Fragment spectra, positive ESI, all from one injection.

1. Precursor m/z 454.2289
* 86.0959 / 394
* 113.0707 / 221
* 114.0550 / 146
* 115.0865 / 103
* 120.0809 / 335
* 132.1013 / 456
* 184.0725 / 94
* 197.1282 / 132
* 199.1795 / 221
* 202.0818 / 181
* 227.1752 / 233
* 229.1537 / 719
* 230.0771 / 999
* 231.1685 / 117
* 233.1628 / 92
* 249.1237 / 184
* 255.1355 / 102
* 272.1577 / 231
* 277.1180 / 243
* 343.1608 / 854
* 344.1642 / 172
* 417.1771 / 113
Ranked ion formulas (unconfirmed): C20H32N5O7+, score 0.12. Fragments with one fitting formula: 132.1013 C6H14NO2+, 120.0809 C8H10N+, 115.0865 C5H11N2O+, 114.0550 C5H8NO2+, 113.0707 C5H9N2O+, 86.0959 C5H12N+. RT 4.1 min.

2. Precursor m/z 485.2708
* 84.0809 / 123 <C5H10N+>
* 86.0957 / 329 <C5H12N+>
* 120.0816 / 315
* 129.1014 / 275 <C6H13N2O+>
* 132.0827 / 118
* 136.0761 / 561 <C8H10NO+>
* 155.0819 / 113 <C7H11N2O2+>
* 166.0873 / 165
* 197.1255 / 226
* 199.1804 / 236 <C11H23N2O+>
* 214.1165 / 118 <C7H14N6O2+•>
* 215.1383 / 653 <C10H19N2O3+>
* 216.1436 / 127
* 227.1727 / 232
* 229.1269 / 112
* 229.1603 / 120
* 241.0846 / 118 <C15H13O3+>
* 242.1504 / 326
* 243.1319 / 999 <C9H17N5O3+•>
* 244.1316 / 118 <C13H16N4O+•>
* 245.1862 / 431 <C12H25N2O3+>
* 356.2113 / 123
Ion formula probably C21H37N6O7+. The call may need more than this one scan. RT 3.9 min.

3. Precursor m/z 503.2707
* 86.0959 / 157 <C5H12N+>
* 120.0797 / 294 <C8H10N+>
* 129.1059 / 111
* 136.0745 / 140 <C8H10NO+>
* 159.0911 / 173 <C10H11N2+>
* 183.1115 / 123 <C9H15N2O2+>
* 186.1228 / 118 <C8H16N3O2+>
* 197.0940 / 176 <C12H11N3+•>
* 201.1230 / 999 <C9H17N2O3+>
* 214.1178 / 295 <C9H16N3O3+>
* 228.1376 / 222 <C15H18NO+>
* 229.1199 / 171 <C13H15N3O+•>
* 229.1524 / 165
* 230.0756 / 148
* 278.1496 / 176 <C14H20N3O3+>
* 279.1662 / 134 <C10H23N4O5+>
* 288.2023 / 114
* 329.1456 / 418 <C13H21N4O6+ loss of C9H18O3>
* 343.1615 / 105
* 397.2089 / 268 <C20H31NO7+•>
* 417.2451 / 226 <C19H35N3O7+•>
* 451.2246 / 231
Ion formula probably C22H39N4O9+. The call may need more than this one scan. RT 4.0 min.

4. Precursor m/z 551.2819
* 86.0968 / 242 <C5H12N+>
* 120.0809 / 363 <C8H10N+>
* 129.1009 / 210
* 132.1021 / 90 <C6H14NO2+>
* 136.0756 / 108 <C8H10NO+>
* 141.1007 / 130
* 159.0902 / 100
* 166.0876 / 217
* 201.1231 / 999 <C9H17N2O3+>
* 212.1001 / 100
* 215.1364 / 105
* 227.1027 / 87
* 228.1322 / 133 <C8H16N6O2+•>
* 229.1212 / 166 <C15H17O2+>
* 229.1519 / 118
* 231.1180 / 99
* 243.1095 / 86
* 243.1302 / 81 <C6H19N4O6+>
* 260.1383 / 136 <C14H18N3O2+>
* 289.1180 / 106 <C15H17N2O4+>
* 306.1456 / 312 <C17H22O5+•>
* 331.1659 / 120
Likely formula C25H38N6O8 ([M+H]+, ion C25H39N6O8+). RT 3.8 min.

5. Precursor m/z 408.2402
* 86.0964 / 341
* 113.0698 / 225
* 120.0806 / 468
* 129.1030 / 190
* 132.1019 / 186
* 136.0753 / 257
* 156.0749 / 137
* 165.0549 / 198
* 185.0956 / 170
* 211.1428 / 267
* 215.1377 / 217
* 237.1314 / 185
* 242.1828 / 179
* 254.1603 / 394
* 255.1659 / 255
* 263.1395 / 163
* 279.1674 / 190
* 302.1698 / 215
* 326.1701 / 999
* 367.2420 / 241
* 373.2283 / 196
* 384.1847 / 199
Fragments with one fitting formula: 136.0753 C8H10NO+, 132.1019 C6H14NO2+, 120.0806 C8H10N+, 86.0964 C5H12N+. RT 3.9 min.

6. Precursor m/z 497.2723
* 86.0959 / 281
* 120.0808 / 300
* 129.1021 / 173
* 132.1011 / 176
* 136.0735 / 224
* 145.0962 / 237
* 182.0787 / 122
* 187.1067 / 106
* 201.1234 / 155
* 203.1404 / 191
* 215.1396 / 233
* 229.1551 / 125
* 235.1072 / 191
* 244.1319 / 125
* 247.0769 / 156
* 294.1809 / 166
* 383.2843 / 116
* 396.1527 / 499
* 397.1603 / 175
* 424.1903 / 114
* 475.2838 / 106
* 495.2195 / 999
Fragments with one fitting formula: 129.1021 C6H13N2O+, 120.0808 C8H10N+, 86.0959 C5H12N+. RT 4.0 min.

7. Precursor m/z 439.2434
* 101.0708 / 102 <C4H9N2O+>
* 120.0810 / 425 <C8H10N+>
* 129.1025 / 217 <C6H13N2O+>
* 136.0736 / 147
* 147.1117 / 155 <C6H15N2O2+>
* 156.1042 / 157
* 159.0929 / 110
* 173.1284 / 107 <C8H17N2O2+>
* 183.1115 / 219 <C9H15N2O2+>
* 183.1473 / 100
* 186.1221 / 154
* 193.0940 / 141
* 197.1287 / 151 <C10H17N2O2+>
* 200.1370 / 110
* 201.1229 / 999 <C9H17N2O3+>
* 212.0980 / 111
* 215.1368 / 405
* 229.1543 / 125 <C11H21N2O3+>
* 243.1079 / 187
* 260.1939 / 174
* 390.1784 / 122
* 407.2580 / 116
Ion formula probably C22H35N2O7+. A better scan would help confirm this. RT 3.8 min.

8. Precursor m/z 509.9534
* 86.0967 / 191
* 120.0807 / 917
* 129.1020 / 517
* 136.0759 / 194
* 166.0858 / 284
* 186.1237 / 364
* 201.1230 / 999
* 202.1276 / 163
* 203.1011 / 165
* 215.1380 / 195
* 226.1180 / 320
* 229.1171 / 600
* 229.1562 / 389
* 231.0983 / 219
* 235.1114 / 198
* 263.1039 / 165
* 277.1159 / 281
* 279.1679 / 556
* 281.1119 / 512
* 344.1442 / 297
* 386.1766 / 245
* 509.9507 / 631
Fragments with one fitting formula: 136.0759 C8H10NO+, 129.1020 C6H13N2O+, 120.0807 C8H10N+, 86.0967 C5H12N+. RT 3.8 min.

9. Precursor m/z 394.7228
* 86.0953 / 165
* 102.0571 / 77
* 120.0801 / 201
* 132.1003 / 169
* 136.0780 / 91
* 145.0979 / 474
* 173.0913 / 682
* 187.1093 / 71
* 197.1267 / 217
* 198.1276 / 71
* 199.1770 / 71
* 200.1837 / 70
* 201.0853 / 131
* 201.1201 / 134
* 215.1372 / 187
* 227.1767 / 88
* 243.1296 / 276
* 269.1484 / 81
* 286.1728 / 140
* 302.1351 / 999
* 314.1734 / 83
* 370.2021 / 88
Fragments with one fitting formula: 173.0913 C7H13N2O3+, 120.0801 C8H10N+. RT 4.2 min.

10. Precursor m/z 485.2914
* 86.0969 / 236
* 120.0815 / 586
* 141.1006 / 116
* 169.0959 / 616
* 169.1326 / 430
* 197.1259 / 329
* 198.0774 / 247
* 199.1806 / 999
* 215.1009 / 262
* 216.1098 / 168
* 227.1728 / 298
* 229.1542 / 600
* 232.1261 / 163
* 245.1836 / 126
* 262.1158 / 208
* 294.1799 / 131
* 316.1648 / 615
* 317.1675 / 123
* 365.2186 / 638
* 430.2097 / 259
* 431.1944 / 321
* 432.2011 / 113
Unassigned. RT 4.5 min.

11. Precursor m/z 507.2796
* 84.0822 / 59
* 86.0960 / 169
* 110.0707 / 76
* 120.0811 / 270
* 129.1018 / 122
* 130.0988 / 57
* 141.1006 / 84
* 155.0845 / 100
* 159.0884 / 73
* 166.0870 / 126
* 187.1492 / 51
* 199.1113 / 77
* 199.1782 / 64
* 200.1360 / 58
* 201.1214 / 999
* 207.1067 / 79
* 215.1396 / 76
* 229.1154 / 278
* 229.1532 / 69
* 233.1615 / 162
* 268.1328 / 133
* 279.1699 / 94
Likely formula C25H38N4O7 ([M+H]+, ion C25H39N4O7+). RT 4.3 min.

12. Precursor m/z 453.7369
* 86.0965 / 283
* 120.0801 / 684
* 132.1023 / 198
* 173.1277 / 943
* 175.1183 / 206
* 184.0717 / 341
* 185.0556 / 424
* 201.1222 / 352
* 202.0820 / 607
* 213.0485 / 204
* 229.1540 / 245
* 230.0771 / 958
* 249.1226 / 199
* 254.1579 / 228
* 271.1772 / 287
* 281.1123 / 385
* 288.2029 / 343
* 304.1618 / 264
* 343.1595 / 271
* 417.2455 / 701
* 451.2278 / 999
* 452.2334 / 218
Fragments with one fitting formula: 120.0801 C8H10N+, 86.0965 C5H12N+. RT 3.8 min.

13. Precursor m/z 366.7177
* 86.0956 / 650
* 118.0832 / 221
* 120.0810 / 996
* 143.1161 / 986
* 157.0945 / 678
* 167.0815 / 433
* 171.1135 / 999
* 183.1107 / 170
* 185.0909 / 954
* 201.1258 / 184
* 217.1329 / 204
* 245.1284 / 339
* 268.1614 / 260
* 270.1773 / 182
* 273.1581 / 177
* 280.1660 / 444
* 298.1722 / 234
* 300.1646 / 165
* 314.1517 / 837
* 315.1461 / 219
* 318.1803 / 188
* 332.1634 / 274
Fragments with one fitting formula: 120.0810 C8H10N+. RT 4.2 min.

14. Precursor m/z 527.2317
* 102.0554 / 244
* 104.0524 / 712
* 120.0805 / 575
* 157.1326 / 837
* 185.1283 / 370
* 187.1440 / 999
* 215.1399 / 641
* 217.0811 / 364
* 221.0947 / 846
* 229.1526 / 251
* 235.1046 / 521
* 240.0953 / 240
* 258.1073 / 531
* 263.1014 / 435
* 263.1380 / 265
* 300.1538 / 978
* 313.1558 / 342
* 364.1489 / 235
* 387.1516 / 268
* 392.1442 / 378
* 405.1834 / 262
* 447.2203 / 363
Fragments with one fitting formula: 120.0805 C8H10N+. RT 3.9 min.

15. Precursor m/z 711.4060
* 110.0738 / 130
* 120.0815 / 364 <C8H10N+>
* 129.1019 / 147 <C6H13N2O+>
* 136.0751 / 304 <C8H10NO+>
* 157.0910 / 239
* 166.0855 / 211 <C9H12NO2+>
* 206.1011 / 128 <C8H16NO5+>
* 217.0830 / 262 <C9H9N6O+>
* 249.1593 / 674 <C14H21N2O2+>
* 270.1824 / 474
* 277.1547 / 999 <C15H21N2O3+>
* 359.1770 / 205
* 376.2245 / 154
* 388.2230 / 125 <C21H30N3O4+>
* 405.2525 / 143 <C26H33N2O2+>
* 433.2481 / 191 <C27H33N2O3+>
* 434.2407 / 227
* 435.2587 / 422 <C22H35N4O5+>
* 447.2550 / 139 <C18H35N6O7+>
* 518.3353 / 239
* 546.3321 / 260 <C33H44N3O4+ loss of C4H11N3O4>
* 711.3979 / 265 <precursor>
Likely formula C37H54N6O8 ([M+H]+, ion C37H55N6O8+). A better scan would help confirm this. RT 4.6 min.

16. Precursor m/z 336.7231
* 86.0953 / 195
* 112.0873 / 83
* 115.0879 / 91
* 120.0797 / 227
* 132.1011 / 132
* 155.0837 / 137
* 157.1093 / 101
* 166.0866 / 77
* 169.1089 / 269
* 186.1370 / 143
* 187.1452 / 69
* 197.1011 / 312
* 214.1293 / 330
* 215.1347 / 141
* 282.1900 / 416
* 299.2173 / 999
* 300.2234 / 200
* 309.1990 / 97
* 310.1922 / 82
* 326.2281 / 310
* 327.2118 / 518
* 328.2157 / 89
Unknown. RT 3.9 min.

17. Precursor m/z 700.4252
* 86.0977 / 170
* 101.0692 / 233
* 120.0791 / 195
* 129.1003 / 175
* 136.0761 / 151 <C8H10NO+>
* 201.0875 / 170
* 201.1222 / 485 <C9H17N2O3+>
* 214.1552 / 248 <C10H20N3O2+>
* 215.1365 / 288
* 229.1185 / 999
* 230.1216 / 161
* 242.1501 / 693 <C11H20N3O3+>
* 263.1019 / 165 <C13H15N2O4+>
* 341.2184 / 304 <C16H29N4O4+>
* 342.2041 / 344
* 357.2139 / 153
* 359.2231 / 201
* 376.1840 / 195
* 470.2602 / 389 <C21H36N5O7+>
* 471.2575 / 202 <C24H39O9+>
* 583.3509 / 157
* 697.4016 / 150
Likely formula C32H57N7O10 ([M+H]+, ion C32H58N7O10+). Likely class: Carboxylic acids and derivatives. A better scan would help confirm this. RT 4.5 min.

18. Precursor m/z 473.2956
* 86.0965 / 350 <C5H12N+>
* 102.0564 / 113
* 120.0800 / 539 <C8H10N+>
* 129.1054 / 139
* 136.0740 / 163 <C6H8N4+•>
* 155.1157 / 109
* 169.1315 / 152
* 170.1225 / 108
* 173.1266 / 121
* 183.1149 / 188
* 183.1482 / 109 <C10H19N2O+>
* 197.1279 / 372 <C10H17N2O2+>
* 200.1377 / 117
* 201.1241 / 499
* 202.1292 / 109
* 215.1384 / 999 <C10H19N2O3+>
* 216.1407 / 112
* 227.1060 / 111 <C15H15O2+>
* 229.1161 / 192
* 229.1552 / 116
* 231.1159 / 193 <C18H15+>
* 243.1322 / 383
Likely formula C22H40N4O7 ([M+H]+, ion C22H41N4O7+). A better scan would help confirm this. RT 3.7 min.

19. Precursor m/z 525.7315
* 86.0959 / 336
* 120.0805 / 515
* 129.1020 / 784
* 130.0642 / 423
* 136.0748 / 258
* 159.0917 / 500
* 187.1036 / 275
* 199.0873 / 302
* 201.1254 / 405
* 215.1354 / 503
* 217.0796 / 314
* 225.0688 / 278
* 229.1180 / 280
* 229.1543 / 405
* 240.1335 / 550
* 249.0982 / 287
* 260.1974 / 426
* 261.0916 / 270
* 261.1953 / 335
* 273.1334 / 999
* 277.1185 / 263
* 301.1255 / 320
Fragments with one fitting formula: 159.0917 C10H11N2+, 129.1020 C6H13N2O+, 120.0805 C8H10N+, 86.0959 C5H12N+. RT 3.8 min.

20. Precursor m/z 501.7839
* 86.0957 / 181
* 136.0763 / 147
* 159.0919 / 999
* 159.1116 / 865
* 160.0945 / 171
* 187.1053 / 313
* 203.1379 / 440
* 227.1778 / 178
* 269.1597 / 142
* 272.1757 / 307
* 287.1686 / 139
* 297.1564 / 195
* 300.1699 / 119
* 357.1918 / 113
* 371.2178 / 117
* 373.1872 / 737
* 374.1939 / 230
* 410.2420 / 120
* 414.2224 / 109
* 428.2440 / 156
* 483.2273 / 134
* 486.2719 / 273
Fragments with one fitting formula: 159.0919 C10H11N2+. RT 4.4 min.

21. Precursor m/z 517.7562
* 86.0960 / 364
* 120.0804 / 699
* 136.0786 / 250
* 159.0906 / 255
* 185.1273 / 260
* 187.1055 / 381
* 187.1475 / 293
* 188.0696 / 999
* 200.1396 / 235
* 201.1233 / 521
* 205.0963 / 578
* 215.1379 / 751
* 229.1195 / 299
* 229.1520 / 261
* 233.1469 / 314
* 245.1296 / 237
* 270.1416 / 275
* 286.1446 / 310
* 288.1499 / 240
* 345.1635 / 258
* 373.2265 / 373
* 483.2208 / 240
Fragments with one fitting formula: 120.0804 C8H10N+, 86.0960 C5H12N+. RT 3.7 min.

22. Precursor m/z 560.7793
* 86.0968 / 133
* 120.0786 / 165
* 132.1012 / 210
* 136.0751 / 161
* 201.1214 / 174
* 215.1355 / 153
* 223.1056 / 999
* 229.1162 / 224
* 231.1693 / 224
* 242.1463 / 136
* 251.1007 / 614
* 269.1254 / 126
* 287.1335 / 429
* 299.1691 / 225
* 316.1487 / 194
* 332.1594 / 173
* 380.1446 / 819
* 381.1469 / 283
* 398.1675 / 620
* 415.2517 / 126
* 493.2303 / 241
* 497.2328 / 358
Fragments with one fitting formula: 136.0751 C8H10NO+, 86.0968 C5H12N+. RT 4.0 min.

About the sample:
Species: Homo sapiens
Instrument: maXis
Run details: clinical group: cystic fibrosis; extract: ethyl acetate and methanol; method: Bruker maXis Impact II, C18 reversed-phase LC-MS/MS; material: sputum
Dataset: Longitudinal CF Sputum Samples
